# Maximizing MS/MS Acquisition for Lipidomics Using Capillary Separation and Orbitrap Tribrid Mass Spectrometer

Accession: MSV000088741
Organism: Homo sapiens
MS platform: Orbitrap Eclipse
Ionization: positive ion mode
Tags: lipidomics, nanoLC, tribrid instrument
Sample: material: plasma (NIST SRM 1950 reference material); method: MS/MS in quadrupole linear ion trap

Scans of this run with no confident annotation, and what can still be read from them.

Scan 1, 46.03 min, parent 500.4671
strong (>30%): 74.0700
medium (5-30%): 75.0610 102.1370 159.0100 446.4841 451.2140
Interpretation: Best ion formula, uncertain: C30H62NO4+. This scan alone may not settle the call. Much of the strong signal is not assigned to this ion.

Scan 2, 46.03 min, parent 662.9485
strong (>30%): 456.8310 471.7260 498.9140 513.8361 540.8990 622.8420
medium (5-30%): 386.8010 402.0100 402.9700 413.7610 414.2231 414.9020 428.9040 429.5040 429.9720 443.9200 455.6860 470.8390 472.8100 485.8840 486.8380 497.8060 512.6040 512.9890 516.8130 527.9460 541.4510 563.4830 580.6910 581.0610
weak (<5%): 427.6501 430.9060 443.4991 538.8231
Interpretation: Likely inorganic or metal-containing ion.

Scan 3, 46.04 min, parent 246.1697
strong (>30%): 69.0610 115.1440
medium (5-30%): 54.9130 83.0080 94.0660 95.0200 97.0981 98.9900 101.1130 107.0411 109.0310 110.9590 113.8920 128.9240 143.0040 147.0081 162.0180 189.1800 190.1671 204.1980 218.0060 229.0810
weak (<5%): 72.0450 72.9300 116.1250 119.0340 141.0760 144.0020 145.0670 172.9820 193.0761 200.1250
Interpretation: Best ion formula, uncertain: C12H24NO4+. Much of the strong signal is not assigned to this ion.

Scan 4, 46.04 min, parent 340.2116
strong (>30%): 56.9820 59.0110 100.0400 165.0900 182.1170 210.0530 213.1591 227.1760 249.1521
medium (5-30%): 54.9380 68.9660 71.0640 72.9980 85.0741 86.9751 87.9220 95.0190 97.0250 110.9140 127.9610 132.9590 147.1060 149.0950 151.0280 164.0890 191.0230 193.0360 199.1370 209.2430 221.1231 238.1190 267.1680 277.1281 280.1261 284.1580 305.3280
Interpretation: Best ion formula, uncertain: C18H30NO5+.

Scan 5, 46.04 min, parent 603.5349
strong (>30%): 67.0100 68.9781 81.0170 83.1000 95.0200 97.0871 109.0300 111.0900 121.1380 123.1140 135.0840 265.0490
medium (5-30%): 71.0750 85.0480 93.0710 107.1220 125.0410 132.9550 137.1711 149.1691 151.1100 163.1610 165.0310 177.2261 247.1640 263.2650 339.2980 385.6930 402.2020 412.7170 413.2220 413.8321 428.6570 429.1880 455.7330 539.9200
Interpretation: Best ion formula, uncertain: C39H71O4+.

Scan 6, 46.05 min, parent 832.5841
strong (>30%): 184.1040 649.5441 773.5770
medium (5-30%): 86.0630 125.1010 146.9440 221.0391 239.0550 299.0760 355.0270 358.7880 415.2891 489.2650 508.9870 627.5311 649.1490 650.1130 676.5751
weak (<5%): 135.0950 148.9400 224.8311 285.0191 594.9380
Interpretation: Best ion formula, uncertain: C48H83NO8P+. This scan alone may not settle the call.

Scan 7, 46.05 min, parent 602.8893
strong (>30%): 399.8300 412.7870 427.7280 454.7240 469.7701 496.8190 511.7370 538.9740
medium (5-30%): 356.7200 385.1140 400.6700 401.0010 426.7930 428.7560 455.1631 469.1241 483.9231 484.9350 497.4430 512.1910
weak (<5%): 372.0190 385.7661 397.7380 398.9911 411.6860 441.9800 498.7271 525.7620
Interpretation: Likely inorganic or metal-containing ion.

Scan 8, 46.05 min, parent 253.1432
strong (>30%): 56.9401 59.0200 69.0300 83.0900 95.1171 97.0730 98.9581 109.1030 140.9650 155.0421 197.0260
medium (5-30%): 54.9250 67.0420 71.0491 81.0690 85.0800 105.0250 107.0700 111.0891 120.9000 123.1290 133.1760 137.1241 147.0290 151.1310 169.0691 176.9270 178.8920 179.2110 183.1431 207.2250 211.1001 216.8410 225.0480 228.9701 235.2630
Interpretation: Unknown.

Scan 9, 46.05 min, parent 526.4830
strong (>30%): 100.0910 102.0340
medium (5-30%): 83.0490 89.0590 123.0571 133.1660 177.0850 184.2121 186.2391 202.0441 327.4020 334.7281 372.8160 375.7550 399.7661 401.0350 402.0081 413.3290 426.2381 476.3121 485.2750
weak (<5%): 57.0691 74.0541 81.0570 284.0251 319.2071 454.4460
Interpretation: Best ion formula, uncertain: C32H64NO4+. Much of the strong signal is not assigned to this ion.

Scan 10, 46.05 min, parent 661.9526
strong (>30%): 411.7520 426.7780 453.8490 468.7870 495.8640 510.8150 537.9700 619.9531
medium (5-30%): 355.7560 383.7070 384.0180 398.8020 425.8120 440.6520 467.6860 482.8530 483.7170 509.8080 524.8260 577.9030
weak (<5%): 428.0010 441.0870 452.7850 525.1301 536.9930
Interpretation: Likely inorganic or metal-containing ion.

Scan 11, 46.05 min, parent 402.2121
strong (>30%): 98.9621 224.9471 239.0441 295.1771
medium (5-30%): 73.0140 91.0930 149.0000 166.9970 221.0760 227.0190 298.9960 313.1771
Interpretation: Likely siloxane background ion. This scan alone may not settle the call.

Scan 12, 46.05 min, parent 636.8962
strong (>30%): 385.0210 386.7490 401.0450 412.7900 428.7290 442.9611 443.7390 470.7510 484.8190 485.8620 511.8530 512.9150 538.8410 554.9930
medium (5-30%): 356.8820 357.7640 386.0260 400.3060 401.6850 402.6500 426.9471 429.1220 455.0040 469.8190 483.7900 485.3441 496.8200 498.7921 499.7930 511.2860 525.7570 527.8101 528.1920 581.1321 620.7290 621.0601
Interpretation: Likely inorganic or metal-containing ion.

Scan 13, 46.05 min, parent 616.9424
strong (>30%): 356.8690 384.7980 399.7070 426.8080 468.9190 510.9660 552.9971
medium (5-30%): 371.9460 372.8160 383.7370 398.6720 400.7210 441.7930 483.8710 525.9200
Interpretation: Likely inorganic or metal-containing ion.

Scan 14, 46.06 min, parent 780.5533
strong (>30%): 184.0271 [C8H9O3P+•] 597.4830 [C32H70O7P+] 721.5361 [C42H76NO6P+•]
medium (5-30%): 86.0240 [C3H4NO2+] 146.9980 465.1180 575.5120
weak (<5%): 679.5020 [C40H72O6P+]
Interpretation: Tentatively the lipid PC 36:5 (C44H79NO8P, [M]+).

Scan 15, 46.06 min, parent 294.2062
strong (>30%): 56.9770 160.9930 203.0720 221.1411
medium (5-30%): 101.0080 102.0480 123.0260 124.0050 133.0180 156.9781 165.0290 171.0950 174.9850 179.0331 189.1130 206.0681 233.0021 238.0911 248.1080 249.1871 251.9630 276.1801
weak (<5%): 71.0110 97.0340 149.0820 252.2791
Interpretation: Ion formula C17H28NO3+; adduct and structure open. Much of the strong signal is not assigned to this ion.

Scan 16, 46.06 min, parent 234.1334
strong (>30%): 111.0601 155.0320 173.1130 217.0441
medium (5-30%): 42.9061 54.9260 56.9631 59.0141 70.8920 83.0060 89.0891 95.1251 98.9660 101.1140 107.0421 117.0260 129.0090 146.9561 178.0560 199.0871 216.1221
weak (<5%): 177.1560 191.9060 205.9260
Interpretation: Best ion formula, uncertain: C10H20NO5+. Much of the strong signal is not assigned to this ion.
